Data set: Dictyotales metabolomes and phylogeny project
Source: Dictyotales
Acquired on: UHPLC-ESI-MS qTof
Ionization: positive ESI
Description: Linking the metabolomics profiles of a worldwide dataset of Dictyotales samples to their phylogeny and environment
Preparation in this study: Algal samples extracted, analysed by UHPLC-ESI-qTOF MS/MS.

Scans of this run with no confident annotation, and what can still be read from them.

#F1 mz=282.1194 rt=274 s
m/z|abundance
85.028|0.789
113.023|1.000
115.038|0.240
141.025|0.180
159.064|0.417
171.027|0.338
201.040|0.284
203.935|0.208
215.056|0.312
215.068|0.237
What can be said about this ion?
Small ions: 115.038 C5H7O3+, 85.028 C4H5O2+.

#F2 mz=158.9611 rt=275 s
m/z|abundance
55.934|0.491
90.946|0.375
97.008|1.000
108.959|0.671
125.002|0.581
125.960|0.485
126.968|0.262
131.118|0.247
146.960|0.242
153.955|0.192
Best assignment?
Likely inorganic or metal-containing ion. Estimated probability 0.80.

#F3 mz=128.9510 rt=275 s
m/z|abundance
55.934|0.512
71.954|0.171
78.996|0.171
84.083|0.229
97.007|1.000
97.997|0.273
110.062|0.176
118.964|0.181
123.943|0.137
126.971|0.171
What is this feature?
Tentative composition C2H3Cl2O2+. This scan alone may not settle the call. Much of the strong signal is not assigned to this ion.

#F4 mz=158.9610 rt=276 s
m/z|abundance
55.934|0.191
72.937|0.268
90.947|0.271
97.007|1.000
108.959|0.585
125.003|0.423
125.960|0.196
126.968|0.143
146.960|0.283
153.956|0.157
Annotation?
Likely inorganic or metal-containing ion. Estimated probability 0.80.

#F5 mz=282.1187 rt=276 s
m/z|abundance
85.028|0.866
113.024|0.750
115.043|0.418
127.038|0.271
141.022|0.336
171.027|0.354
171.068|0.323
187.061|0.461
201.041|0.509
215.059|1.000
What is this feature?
Small ions: 85.028 C4H5O2+.

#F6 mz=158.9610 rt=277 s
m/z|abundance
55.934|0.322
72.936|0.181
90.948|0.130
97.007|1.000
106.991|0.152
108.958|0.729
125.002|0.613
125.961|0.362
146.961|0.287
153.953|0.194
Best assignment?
Likely inorganic or metal-containing ion. Estimated probability 0.80.

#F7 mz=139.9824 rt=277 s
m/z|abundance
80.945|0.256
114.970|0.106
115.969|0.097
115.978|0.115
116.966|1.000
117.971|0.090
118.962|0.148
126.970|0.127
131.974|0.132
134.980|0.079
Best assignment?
Likely inorganic or metal-containing ion. Estimated probability 0.65.

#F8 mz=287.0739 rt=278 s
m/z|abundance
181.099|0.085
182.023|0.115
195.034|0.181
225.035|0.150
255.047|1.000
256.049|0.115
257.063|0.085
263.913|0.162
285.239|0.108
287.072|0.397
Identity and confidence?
Losses from the precursor: CH4O to 255.047.

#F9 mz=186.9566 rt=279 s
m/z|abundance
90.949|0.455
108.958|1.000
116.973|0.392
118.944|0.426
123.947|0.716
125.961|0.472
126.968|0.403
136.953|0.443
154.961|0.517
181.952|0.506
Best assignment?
Likely inorganic or metal-containing ion. Estimated probability 0.80.

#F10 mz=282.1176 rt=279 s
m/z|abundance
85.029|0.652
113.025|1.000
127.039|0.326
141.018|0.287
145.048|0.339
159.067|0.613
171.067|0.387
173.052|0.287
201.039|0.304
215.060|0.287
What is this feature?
Formula candidates: C10H20NO8+ (score 0.23, explains 52%). Small ions: 127.039 C6H7O3+, 85.029 C4H5O2+.

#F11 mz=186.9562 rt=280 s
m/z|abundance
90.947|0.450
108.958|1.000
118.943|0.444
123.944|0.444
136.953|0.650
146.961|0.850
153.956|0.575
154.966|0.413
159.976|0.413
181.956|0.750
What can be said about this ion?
Likely inorganic or metal-containing ion. Estimated probability 0.65.

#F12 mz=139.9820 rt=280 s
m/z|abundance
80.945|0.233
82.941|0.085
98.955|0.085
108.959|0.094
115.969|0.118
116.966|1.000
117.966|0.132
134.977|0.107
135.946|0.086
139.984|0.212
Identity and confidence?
Likely inorganic or metal-containing ion. Estimated probability 0.65.

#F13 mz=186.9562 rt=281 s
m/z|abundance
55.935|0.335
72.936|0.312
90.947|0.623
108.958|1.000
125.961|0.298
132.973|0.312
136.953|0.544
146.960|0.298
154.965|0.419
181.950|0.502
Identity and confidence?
Likely inorganic or metal-containing ion. Estimated probability 0.65.

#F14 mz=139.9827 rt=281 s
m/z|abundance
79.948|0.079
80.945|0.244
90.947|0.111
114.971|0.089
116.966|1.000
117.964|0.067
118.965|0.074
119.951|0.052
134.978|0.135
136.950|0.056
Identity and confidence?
Likely inorganic or metal-containing ion. Estimated probability 0.65.

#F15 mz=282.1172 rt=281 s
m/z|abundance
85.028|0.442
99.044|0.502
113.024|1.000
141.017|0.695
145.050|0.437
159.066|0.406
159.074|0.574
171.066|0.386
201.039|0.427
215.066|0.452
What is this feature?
Small ions: 113.024 C5H5O3+, 85.028 C4H5O2+.

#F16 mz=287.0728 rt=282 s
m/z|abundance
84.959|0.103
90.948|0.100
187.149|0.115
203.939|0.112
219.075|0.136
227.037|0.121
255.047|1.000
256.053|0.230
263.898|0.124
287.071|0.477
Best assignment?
Losses from the precursor: CH4O to 255.047.

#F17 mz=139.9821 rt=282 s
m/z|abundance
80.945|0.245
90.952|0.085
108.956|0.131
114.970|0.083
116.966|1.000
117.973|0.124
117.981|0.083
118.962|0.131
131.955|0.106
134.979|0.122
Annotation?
Likely inorganic or metal-containing ion. Estimated probability 0.65.

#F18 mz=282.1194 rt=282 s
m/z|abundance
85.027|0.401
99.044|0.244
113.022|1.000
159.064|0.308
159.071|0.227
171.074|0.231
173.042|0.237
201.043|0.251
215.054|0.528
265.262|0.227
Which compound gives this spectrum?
Small ions: 99.044 C5H7O2+.

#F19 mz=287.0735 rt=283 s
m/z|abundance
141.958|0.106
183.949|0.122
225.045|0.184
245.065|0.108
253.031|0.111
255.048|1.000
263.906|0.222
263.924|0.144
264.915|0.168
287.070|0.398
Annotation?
Losses from the precursor: CH4O to 255.048.

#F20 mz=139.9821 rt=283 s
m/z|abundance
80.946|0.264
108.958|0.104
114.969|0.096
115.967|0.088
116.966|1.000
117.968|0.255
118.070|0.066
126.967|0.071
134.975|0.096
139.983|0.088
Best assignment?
Likely inorganic or metal-containing ion. Estimated probability 0.80.

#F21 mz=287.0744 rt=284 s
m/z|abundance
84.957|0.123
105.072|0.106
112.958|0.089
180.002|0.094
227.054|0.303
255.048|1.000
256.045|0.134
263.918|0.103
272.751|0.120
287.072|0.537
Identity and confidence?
Losses from the precursor: CH4O to 255.048, C2H4O2 to 227.054.

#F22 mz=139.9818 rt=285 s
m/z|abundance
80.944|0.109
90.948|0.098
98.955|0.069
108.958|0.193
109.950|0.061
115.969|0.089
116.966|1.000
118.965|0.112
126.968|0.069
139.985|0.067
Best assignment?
Likely inorganic or metal-containing ion. Estimated probability 0.80.

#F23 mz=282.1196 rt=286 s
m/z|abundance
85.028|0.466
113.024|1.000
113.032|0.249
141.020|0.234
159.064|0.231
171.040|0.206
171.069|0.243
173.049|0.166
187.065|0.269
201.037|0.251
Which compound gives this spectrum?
Small ions: 85.028 C4H5O2+.

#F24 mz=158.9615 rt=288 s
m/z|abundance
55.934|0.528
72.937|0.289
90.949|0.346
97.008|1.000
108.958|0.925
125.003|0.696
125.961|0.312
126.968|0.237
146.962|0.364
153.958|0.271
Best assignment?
Likely inorganic or metal-containing ion. Estimated probability 0.80.

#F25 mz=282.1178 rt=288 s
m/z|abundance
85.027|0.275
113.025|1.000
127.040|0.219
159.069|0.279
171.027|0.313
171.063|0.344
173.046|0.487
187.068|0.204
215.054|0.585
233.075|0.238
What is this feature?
Tentative composition C10H20NO8+.

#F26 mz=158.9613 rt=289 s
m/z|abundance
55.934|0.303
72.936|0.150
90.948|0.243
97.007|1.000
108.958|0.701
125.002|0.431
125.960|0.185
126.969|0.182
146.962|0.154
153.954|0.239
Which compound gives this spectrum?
Likely inorganic or metal-containing ion. Estimated probability 0.80.

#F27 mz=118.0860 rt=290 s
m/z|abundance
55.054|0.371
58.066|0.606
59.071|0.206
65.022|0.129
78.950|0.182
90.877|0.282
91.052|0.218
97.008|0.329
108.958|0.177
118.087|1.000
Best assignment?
Losses from the precursor: C2H4O2 to 58.066. Small ions: 58.066 C3H8N+, 55.054 C4H7+.

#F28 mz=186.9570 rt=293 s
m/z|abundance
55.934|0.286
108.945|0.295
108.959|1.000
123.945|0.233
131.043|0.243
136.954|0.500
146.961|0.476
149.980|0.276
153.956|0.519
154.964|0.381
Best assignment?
Likely inorganic or metal-containing ion. Estimated probability 0.65.

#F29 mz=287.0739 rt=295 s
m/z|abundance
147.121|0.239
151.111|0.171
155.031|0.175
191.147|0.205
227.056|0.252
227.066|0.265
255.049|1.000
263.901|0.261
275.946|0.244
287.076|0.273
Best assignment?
Losses from the precursor: CH4O to 255.049, C5H8O4 to 155.031.

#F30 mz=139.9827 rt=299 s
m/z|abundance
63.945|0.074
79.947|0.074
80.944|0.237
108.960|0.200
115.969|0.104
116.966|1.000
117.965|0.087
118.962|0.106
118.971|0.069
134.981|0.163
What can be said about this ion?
Likely inorganic or metal-containing ion. Estimated probability 0.65.
